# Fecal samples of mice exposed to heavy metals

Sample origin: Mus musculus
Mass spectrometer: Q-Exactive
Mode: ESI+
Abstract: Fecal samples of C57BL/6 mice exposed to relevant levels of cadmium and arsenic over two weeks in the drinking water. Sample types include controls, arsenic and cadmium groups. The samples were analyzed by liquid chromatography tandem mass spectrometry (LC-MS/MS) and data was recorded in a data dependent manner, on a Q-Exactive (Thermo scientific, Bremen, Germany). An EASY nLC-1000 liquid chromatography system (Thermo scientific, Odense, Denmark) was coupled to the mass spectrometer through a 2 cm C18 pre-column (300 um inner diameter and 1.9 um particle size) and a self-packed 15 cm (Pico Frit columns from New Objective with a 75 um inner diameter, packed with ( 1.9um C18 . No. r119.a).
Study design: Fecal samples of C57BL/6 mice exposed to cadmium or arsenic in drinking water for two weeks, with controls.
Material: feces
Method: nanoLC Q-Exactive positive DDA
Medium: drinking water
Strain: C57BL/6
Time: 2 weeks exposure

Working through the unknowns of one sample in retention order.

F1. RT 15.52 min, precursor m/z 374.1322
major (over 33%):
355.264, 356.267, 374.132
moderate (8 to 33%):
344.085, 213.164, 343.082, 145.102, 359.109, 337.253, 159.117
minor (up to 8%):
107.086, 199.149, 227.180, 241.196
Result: Low-mass fragments fit 159.117 C12H15+, 145.102 C11H13+, 107.086 C8H11+. Formula: undetermined. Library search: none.

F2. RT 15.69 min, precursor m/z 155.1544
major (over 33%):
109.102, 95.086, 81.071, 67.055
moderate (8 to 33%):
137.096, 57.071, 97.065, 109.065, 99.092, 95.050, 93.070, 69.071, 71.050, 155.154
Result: C9H19N2+; most likely C9H18N2 as [M+H]+. No structure assigned.
Fragment ions: m/z 155.154 C9H19N2+ (precursor) | m/z 109.102 C8H13+ | m/z 99.092 C5H11N2+ | m/z 95.086 C7H11+ | m/z 81.071 C6H9+ | m/z 69.071 C5H9+ | m/z 67.055 C5H7+ | m/z 57.071 C4H9+

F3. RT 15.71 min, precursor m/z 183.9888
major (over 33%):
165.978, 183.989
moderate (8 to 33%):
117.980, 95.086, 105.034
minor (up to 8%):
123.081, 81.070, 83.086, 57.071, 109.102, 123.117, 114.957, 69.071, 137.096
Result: Tentative composition C7H6NOS2+.
Fragment ions: m/z 183.989 C7H6NOS2+ (precursor) | m/z 165.978 C7H4NS2+ | m/z 105.034 C7H5O+
Possible structures for C7H5NOS2 [M+H]+ (probability): 2-hydroxysulfanyl-1,3-benzothiazole, OSc1nc2ccccc2s1: 42% | none of these: 58%
